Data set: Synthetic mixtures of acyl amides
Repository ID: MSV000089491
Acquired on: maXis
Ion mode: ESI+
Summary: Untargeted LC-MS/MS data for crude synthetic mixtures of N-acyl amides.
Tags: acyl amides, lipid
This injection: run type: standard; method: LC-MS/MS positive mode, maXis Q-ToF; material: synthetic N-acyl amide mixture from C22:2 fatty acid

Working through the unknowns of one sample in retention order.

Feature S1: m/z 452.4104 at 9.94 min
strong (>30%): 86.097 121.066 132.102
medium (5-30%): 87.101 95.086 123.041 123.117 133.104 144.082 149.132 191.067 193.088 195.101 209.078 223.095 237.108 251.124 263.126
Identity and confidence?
A weak lead: FA 22:1 amide of leucine, C28H53NO3, [M+H]+. (p = 0.50).
Peaks:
86.097 C5H12N+
95.086 C7H11+
121.066 C8H9O+
123.117 C9H15+
132.102 C6H14NO2+
149.132 C11H17+

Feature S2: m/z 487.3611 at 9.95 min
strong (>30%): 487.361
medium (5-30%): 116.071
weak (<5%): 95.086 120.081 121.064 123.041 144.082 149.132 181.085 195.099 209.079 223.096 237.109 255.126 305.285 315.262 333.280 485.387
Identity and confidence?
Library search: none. Formula: undetermined. Fragments with one fitting formula: 120.081 C8H10N+, 116.071 C5H10NO2+, 95.086 C7H11+.

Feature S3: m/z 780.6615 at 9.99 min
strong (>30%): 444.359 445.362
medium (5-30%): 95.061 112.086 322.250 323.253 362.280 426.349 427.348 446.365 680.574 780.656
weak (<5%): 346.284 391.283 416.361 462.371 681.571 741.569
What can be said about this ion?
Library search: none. Formula: undetermined. Fragments with one fitting formula: 112.086 C5H10N3+, 95.061 C5H7N2+.

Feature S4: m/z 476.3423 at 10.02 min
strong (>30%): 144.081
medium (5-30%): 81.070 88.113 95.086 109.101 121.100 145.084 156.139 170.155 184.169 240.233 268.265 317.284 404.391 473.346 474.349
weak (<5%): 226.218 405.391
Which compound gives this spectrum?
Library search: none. Candidate ion formulas, none certain: C25H50NO5S+ (score 0.12, explains 56%). Fragments with one fitting formula: 170.155 C10H20NO+, 156.139 C9H18NO+, 109.101 C8H13+, 95.086 C7H11+, 88.113 C5H14N+, 81.070 C6H9+.

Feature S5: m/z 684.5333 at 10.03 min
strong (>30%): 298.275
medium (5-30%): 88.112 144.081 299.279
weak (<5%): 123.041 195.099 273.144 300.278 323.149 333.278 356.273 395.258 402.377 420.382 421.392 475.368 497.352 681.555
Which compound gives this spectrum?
A weak lead: PE O-34:2, C39H76NO7P, [M+H-H2O]+. (p = 0.56).
Peaks:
88.112 C5H14N+
298.275 C18H36NO2+

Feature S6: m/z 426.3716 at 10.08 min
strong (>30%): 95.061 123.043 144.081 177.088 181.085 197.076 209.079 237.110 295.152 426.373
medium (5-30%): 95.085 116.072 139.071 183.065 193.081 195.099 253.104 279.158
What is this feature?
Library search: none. Formula: undetermined. Fragments with one fitting formula: 116.072 C5H10NO2+, 95.061 C5H7N2+.

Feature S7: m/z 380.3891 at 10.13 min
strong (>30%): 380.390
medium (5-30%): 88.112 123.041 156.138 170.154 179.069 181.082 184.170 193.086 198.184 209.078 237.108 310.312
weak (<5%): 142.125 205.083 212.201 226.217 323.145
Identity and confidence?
Ion C25H50NO+, likely [M+H]+ of C25H49NO; structure open.

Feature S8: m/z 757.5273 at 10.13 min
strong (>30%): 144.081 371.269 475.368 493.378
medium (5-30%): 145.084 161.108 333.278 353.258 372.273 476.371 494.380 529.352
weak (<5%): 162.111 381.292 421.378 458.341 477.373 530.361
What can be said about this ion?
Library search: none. Formula: undetermined. Fragments with one fitting formula: 161.108 C10H13N2+.
